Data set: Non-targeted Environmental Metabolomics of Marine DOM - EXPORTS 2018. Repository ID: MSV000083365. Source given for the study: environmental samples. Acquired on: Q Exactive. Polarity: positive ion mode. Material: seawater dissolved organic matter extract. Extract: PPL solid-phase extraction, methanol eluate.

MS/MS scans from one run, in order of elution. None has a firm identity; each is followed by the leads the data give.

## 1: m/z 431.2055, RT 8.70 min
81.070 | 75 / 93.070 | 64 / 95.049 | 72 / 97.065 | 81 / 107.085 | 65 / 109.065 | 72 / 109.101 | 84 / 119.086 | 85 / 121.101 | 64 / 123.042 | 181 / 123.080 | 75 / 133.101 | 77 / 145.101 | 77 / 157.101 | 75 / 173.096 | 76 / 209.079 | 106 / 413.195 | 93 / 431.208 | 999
Neutral losses: H2O to 413.195. Low-mass fragments fit 157.101 C12H13+, 145.101 C11H13+, 133.101 C10H13+, 121.101 C9H13+, 119.086 C9H11+, 109.101 C8H13+, 109.065 C7H9O+, 107.085 C8H11+, 97.065 C6H9O+, 95.049 C6H7O+, 93.070 C7H9+, 81.070 C6H9+. Formula candidates: C22H32NaO7+ (100% of fragment height). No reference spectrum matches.

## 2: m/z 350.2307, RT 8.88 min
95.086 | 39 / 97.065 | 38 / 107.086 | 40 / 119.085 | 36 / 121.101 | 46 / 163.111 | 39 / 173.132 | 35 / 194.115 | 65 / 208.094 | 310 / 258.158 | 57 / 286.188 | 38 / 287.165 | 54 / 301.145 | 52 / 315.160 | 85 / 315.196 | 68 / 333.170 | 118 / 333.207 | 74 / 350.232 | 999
Low-mass fragments fit 173.132 C13H17+, 121.101 C9H13+, 119.085 C9H11+, 107.086 C8H11+, 97.065 C6H9O+, 95.086 C7H11+. No formula scored well. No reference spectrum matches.

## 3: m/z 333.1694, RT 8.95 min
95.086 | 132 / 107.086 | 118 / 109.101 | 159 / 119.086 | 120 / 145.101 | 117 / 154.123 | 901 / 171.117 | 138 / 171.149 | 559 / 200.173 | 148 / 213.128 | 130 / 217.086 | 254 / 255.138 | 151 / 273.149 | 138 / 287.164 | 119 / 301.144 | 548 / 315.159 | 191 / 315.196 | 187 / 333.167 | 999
Neutral losses: H2O to 315.159, CH4O to 301.144, C2H4O2 to 273.149, C6H10O5 to 171.117. Low-mass fragments fit 171.149 C9H19N2O+, 171.117 C13H15+, 154.123 C9H16NO+, 145.101 C11H13+, 119.086 C9H11+, 109.101 C8H13+, 107.086 C8H11+, 95.086 C7H11+. No formula scored well. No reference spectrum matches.

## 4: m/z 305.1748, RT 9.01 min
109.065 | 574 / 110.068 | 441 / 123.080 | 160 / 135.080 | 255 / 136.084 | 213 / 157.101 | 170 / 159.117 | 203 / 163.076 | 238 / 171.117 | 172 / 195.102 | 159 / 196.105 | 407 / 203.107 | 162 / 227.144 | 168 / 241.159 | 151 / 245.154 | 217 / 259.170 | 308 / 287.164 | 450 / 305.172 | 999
Neutral losses: H2O to 287.164, CH2O2 to 259.170, C2H4O2 to 245.154, C6H10O4 to 159.117. Low-mass fragments fit 171.117 C13H15+, 159.117 C12H15+, 157.101 C12H13+, 135.080 C9H11O+, 109.065 C7H9O+. No formula scored well. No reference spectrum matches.

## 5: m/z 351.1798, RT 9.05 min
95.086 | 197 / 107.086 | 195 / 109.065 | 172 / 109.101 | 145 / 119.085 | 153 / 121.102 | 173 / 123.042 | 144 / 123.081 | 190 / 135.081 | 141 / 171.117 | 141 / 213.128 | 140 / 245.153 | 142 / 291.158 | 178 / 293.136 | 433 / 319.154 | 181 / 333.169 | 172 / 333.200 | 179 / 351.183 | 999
Neutral losses: H2O to 333.169, CH4O to 319.154, C2H4O2 to 291.158, C6H12O6 to 171.117. Low-mass fragments fit 135.081 C9H11O+, 121.102 C9H13+, 119.085 C9H11+, 109.101 C8H13+, 109.065 C7H9O+, 107.086 C8H11+, 95.086 C7H11+. No formula scored well. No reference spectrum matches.

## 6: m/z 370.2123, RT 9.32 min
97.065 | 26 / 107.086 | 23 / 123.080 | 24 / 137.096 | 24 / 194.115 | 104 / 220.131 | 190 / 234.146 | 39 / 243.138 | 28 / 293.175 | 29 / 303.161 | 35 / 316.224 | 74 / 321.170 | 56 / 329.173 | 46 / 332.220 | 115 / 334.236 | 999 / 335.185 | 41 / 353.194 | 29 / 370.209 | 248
Tentative composition C18H34ClNNaO3+.
Peak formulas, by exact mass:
- m/z 194.115 C9H17NNaO2+ (C9H17ClO lost)
- m/z 220.131 C11H19NNaO2+ (C7H15ClO lost)
- m/z 334.236 C18H33NNaO3+ (HCl lost)
- m/z 370.209 precursor

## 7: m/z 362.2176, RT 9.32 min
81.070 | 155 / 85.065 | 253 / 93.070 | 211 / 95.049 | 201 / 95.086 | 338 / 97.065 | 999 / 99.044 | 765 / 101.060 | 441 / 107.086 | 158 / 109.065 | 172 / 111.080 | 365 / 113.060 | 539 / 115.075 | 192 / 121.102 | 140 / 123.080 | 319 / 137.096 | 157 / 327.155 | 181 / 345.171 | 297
Likely formula C17H28O7 ([M+NH4]+, ion C17H32NO7+).
Peak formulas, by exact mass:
- m/z 81.070 C6H9+
- m/z 85.065 C5H9O+
- m/z 93.070 C7H9+
- m/z 95.049 C6H7O+
- m/z 95.086 C7H11+
- m/z 97.065 C6H9O+
- m/z 99.044 C5H7O2+
- m/z 101.060 C5H9O2+
- m/z 107.086 C8H11+
- m/z 109.065 C7H9O+
- m/z 111.080 C7H11O+
- m/z 113.060 C6H9O2+
- m/z 115.075 C6H11O2+
- m/z 121.102 C9H13+
- m/z 137.096 C9H13O+

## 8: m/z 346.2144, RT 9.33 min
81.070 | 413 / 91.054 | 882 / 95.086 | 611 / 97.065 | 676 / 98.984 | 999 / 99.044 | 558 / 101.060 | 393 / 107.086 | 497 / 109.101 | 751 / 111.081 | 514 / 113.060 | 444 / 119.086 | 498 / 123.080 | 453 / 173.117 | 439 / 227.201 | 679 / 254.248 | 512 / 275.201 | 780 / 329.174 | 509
Low-mass fragments fit 173.117 C9H17O3+, 119.086 C9H11+, 113.060 C6H9O2+, 111.081 C7H11O+, 109.101 C8H13+, 107.086 C8H11+, 101.060 C5H9O2+, 99.044 C5H7O2+, 97.065 C6H9O+, 95.086 C7H11+, 91.054 C7H7+, 81.070 C6H9+. Commonly read as 91.054 (benzyl or tropylium), though other structures fit. Formula candidates: C17H33NO4P+ (100% of fragment height). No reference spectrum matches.

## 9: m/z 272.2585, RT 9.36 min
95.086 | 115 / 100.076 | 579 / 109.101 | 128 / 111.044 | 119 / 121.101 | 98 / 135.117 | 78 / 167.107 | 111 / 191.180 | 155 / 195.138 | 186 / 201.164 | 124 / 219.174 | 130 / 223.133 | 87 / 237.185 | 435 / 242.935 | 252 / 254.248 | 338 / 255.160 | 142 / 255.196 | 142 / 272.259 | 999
Composition C16H34NO2+; not identified further.

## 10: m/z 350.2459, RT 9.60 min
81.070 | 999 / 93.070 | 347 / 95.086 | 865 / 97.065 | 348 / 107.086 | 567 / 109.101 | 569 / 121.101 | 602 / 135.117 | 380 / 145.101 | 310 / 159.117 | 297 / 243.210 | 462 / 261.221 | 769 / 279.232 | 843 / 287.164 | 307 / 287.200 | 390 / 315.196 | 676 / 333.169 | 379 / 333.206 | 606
Low-mass fragments fit 159.117 C12H15+, 145.101 C11H13+, 135.117 C10H15+, 121.101 C9H13+, 109.101 C8H13+, 107.086 C8H11+, 97.065 C6H9O+, 95.086 C7H11+, 93.070 C7H9+, 81.070 C6H9+. No formula scored well. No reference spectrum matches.

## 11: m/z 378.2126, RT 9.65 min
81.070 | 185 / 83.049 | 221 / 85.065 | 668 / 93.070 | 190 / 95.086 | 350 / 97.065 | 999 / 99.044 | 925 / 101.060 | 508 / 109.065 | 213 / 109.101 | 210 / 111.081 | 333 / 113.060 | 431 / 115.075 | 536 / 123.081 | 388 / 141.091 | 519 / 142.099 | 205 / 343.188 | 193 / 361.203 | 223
Likely formula C17H28O8 ([M+NH4]+, ion C17H32NO8+).
Peak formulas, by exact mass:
- m/z 81.070 C6H9+
- m/z 83.049 C5H7O+
- m/z 85.065 C5H9O+
- m/z 93.070 C7H9+
- m/z 95.086 C7H11+
- m/z 97.065 C6H9O+
- m/z 99.044 C5H7O2+
- m/z 101.060 C5H9O2+
- m/z 109.065 C7H9O+
- m/z 109.101 C8H13+
- m/z 111.081 C7H11O+
- m/z 113.060 C6H9O2+
- m/z 115.075 C6H11O2+
- m/z 141.091 C8H13O2+
Possible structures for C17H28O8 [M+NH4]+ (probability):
- C(OCC(COCC1CO1)(COCC1CO1)COCC1CO1)C1CO1 22%
- none of these 78%

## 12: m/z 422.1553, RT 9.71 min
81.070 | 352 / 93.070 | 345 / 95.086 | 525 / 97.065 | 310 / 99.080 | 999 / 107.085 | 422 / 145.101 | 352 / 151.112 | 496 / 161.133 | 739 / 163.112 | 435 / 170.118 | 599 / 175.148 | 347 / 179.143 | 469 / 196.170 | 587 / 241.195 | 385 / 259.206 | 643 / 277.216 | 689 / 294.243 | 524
Low-mass fragments fit 170.118 C9H16NO2+, 163.112 C11H15O+, 161.133 C12H17+, 151.112 C10H15O+, 145.101 C11H13+, 107.085 C8H11+, 99.080 C6H11O+, 97.065 C6H9O+, 95.086 C7H11+, 93.070 C7H9+, 81.070 C6H9+. Formula candidates: C21H29NO4PS+ (95% of fragment height). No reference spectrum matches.

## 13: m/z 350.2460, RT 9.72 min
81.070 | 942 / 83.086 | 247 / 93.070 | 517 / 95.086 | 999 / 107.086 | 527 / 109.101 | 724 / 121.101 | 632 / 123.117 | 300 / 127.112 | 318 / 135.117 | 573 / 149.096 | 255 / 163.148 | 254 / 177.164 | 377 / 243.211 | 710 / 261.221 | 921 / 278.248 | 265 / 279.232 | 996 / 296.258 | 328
Low-mass fragments fit 163.148 C12H19+, 149.096 C10H13O+, 135.117 C10H15+, 127.112 C8H15O+, 123.117 C9H15+, 121.101 C9H13+, 109.101 C8H13+, 107.086 C8H11+, 95.086 C7H11+, 93.070 C7H9+, 83.086 C6H11+, 81.070 C6H9+. No formula scored well. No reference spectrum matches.

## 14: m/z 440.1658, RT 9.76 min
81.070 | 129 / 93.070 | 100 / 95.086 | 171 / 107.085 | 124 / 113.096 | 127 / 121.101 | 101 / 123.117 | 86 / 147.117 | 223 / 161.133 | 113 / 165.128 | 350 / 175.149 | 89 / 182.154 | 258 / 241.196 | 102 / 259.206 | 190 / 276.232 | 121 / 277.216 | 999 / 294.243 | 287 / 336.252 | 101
Tentative composition C22H31ClNO4S+.
Peak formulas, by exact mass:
- m/z 81.070 C6H9+
- m/z 93.070 C7H9+
- m/z 95.086 C7H11+
- m/z 107.085 C8H11+
- m/z 113.096 C7H13O+
- m/z 121.101 C9H13+
- m/z 123.117 C9H15+
- m/z 147.117 C11H15+
- m/z 161.133 C12H17+
- m/z 165.128 C11H17O+
- m/z 175.149 C13H19+
- m/z 182.154 C11H20NO+
- m/z 241.196 C18H25+ (C4H6ClNO4S lost)
- m/z 259.206 C18H27O+ (C4H4ClNO3S lost)
- m/z 276.232 C18H30NO+ (C4HClO3S lost)
- m/z 277.216 C18H29O2+ (C4H2ClNO2S lost)
Possible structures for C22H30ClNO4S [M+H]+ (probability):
- Cc1cc(Cl)ccc1S(=O)(=O)NCC1C2CCC(CC2)C1C=CCCCC(=O)O 11%
- none of these 89%

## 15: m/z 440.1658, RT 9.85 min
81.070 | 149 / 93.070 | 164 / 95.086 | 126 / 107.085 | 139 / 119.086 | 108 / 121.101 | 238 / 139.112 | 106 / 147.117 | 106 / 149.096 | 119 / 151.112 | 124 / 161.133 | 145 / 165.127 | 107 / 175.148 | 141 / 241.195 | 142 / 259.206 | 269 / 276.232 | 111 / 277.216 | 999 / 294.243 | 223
Tentative composition C22H31ClNO4S+.
Peak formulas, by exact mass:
- m/z 81.070 C6H9+
- m/z 93.070 C7H9+
- m/z 95.086 C7H11+
- m/z 107.085 C8H11+
- m/z 119.086 C9H11+
- m/z 121.101 C9H13+
- m/z 139.112 C9H15O+
- m/z 147.117 C11H15+
- m/z 149.096 C10H13O+
- m/z 151.112 C10H15O+
- m/z 161.133 C12H17+
- m/z 165.127 C11H17O+
- m/z 175.148 C13H19+
- m/z 241.195 C18H25+ (C4H6ClNO4S lost)
- m/z 259.206 C18H27O+ (C4H4ClNO3S lost)
- m/z 276.232 C18H30NO+ (C4HClO3S lost)
- m/z 277.216 C18H29O2+ (C4H2ClNO2S lost)
Possible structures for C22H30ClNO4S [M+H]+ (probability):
- Cc1cc(Cl)ccc1S(=O)(=O)NCC1C2CCC(CC2)C1C=CCCCC(=O)O 12%
- none of these 88%

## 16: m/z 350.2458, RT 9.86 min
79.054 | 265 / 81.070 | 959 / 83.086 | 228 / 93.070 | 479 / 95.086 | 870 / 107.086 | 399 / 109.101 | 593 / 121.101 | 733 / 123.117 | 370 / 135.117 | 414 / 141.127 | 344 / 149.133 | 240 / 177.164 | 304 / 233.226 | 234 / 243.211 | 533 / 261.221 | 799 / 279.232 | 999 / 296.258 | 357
Low-mass fragments fit 149.133 C11H17+, 141.127 C9H17O+, 135.117 C10H15+, 123.117 C9H15+, 121.101 C9H13+, 109.101 C8H13+, 107.086 C8H11+, 95.086 C7H11+, 93.070 C7H9+, 83.086 C6H11+, 81.070 C6H9+, 79.054 C6H7+. No formula scored well. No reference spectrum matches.

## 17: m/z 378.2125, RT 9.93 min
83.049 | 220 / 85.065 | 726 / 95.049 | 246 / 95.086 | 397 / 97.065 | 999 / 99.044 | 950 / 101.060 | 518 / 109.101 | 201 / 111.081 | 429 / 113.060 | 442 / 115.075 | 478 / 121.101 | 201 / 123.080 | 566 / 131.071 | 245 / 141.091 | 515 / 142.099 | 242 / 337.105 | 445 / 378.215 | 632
Formula candidates: C17H32NO8+ (91% of fragment height). Assuming C17H32NO8+: assigned ions: 141.091 C8H13O2+, 131.071 C6H11O3+, 121.101 C9H13+, 115.075 C6H11O2+, 113.060 C6H9O2+, 111.081 C7H11O+, 109.101 C8H13+, 101.060 C5H9O2+, 99.044 C5H7O2+, 97.065 C6H9O+, 95.086 C7H11+, 95.049 C6H7O+, 85.065 C5H9O+, 83.049 C5H7O+. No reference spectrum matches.

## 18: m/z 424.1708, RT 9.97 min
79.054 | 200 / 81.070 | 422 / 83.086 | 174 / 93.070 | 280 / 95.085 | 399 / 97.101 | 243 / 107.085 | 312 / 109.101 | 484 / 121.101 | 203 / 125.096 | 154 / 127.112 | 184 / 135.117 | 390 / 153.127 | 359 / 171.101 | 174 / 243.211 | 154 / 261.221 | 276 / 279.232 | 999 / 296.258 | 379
Low-mass fragments fit 171.101 C9H15O3+, 153.127 C10H17O+, 135.117 C10H15+, 127.112 C8H15O+, 125.096 C8H13O+, 121.101 C9H13+, 109.101 C8H13+, 107.085 C8H11+, 97.101 C7H13+, 95.085 C7H11+, 93.070 C7H9+, 83.086 C6H11+, 81.070 C6H9+, 79.054 C6H7+. No formula scored well. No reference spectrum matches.

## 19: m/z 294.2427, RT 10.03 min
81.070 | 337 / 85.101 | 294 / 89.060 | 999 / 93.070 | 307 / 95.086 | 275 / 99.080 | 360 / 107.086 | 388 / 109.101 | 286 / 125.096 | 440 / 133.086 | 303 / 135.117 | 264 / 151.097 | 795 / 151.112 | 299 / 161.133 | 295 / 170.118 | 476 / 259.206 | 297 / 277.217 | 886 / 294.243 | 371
A weak lead: FA 18:3;O amide, C18H31NO2, [M+H]+.
Peak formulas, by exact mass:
- m/z 81.070 C6H9+
- m/z 85.101 C6H13+
- m/z 93.070 C7H9+
- m/z 95.086 C7H11+ (C11H21NO2 lost)
- m/z 99.080 C6H11O+ (C12H21NO lost)
- m/z 107.086 C8H11+ (C10H21NO2 lost)
- m/z 109.101 C8H13+ (C10H19NO2 lost)
- m/z 125.096 C8H13O+ (C10H19NO lost)
- m/z 135.117 C10H15+ (C8H17NO2 lost)
- m/z 151.112 C10H15O+ (C8H17NO lost)
- m/z 161.133 C12H17+ (C6H15NO2 lost)
- m/z 170.118 C9H16NO2+ (C9H16 lost)
- m/z 259.206 C18H27O+ (H2O + NH3 lost)
- m/z 277.217 C18H29O2+ (NH3 lost)
- m/z 294.243 precursor

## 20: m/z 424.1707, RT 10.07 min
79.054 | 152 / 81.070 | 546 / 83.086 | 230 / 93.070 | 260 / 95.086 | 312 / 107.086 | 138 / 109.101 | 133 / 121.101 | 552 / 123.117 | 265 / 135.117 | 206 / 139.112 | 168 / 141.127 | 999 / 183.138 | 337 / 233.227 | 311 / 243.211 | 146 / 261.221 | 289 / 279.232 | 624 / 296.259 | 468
Low-mass fragments fit 141.127 C9H17O+, 139.112 C9H15O+, 135.117 C10H15+, 123.117 C9H15+, 121.101 C9H13+, 109.101 C8H13+, 107.086 C8H11+, 95.086 C7H11+, 93.070 C7H9+, 83.086 C6H11+, 81.070 C6H9+, 79.054 C6H7+. No formula scored well. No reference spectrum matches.

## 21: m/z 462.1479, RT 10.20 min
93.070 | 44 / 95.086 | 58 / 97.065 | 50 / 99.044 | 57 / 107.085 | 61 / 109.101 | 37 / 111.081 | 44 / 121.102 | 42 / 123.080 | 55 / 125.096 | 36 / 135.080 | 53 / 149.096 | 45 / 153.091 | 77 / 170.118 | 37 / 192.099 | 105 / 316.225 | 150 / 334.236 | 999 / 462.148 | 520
Low-mass fragments fit 153.091 C9H13O2+, 135.080 C9H11O+, 107.085 C8H11+, 99.044 C5H7O2+, 95.086 C7H11+. No formula scored well. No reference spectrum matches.

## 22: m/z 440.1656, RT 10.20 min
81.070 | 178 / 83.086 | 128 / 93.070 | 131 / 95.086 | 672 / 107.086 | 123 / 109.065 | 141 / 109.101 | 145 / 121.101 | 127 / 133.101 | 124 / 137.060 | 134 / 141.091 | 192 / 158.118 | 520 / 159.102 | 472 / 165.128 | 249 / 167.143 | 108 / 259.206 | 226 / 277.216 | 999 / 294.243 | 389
Tentative composition C22H31ClNO4S+.
Peak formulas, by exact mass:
- m/z 81.070 C6H9+
- m/z 83.086 C6H11+
- m/z 93.070 C7H9+
- m/z 95.086 C7H11+
- m/z 107.086 C8H11+
- m/z 109.065 C7H9O+
- m/z 109.101 C8H13+
- m/z 121.101 C9H13+
- m/z 133.101 C10H13+
- m/z 137.060 C8H9O2+
- m/z 141.091 C8H13O2+
- m/z 158.118 C8H16NO2+
- m/z 159.102 C8H15O3+
- m/z 165.128 C11H17O+
- m/z 167.143 C11H19O+
- m/z 259.206 C18H27O+ (C4H4ClNO3S lost)
- m/z 277.216 C18H29O2+ (C4H2ClNO2S lost)
Possible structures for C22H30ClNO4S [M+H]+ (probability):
- Cc1cc(Cl)ccc1S(=O)(=O)NCC1C2CCC(CC2)C1C=CCCCC(=O)O 11%
- none of these 89%

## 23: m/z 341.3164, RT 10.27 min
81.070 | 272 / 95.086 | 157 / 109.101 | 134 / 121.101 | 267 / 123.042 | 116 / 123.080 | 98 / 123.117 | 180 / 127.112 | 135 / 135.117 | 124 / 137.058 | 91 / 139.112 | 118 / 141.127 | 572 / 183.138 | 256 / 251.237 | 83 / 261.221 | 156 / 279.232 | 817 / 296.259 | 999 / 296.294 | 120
Neutral losses: C2H7N to 296.259. Low-mass fragments fit 141.127 C9H17O+, 139.112 C9H15O+, 135.117 C10H15+, 127.112 C8H15O+, 123.117 C9H15+, 121.101 C9H13+, 109.101 C8H13+, 95.086 C7H11+, 81.070 C6H9+. Formula candidates: C20H41N2O2+ (75% of fragment height). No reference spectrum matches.

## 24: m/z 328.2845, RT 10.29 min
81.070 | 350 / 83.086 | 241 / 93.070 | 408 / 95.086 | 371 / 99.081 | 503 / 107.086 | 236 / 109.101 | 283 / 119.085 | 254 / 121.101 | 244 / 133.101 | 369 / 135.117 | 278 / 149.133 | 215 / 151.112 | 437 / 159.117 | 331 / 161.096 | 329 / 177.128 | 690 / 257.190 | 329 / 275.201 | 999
Tentative composition C19H38NO3+.
Peak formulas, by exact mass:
- m/z 81.070 C6H9+
- m/z 83.086 C6H11+
- m/z 93.070 C7H9+
- m/z 95.086 C7H11+
- m/z 99.081 C6H11O+
- m/z 107.086 C8H11+
- m/z 109.101 C8H13+
- m/z 119.085 C9H11+
- m/z 121.101 C9H13+
- m/z 133.101 C10H13+ (C9H25NO3 lost)
- m/z 135.117 C10H15+ (C9H23NO3 lost)
- m/z 149.133 C11H17+ (C8H21NO3 lost)
- m/z 151.112 C10H15O+ (C9H23NO2 lost)
- m/z 159.117 C12H15+ (C7H23NO3 lost)
- m/z 161.096 C11H13O+ (C8H25NO2 lost)
- m/z 177.128 C12H17O+ (C7H21NO2 lost)

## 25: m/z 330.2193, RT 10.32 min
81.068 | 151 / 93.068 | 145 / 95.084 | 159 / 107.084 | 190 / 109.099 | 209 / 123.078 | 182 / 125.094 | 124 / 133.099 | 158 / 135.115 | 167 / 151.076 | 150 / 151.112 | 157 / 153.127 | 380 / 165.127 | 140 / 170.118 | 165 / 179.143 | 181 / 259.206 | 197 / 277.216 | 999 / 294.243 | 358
Neutral losses: HCl to 294.243. Low-mass fragments fit 170.118 C9H16NO2+, 165.127 C11H17O+, 153.127 C10H17O+, 151.112 C10H15O+, 151.076 C9H11O2+. No formula scored well. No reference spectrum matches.
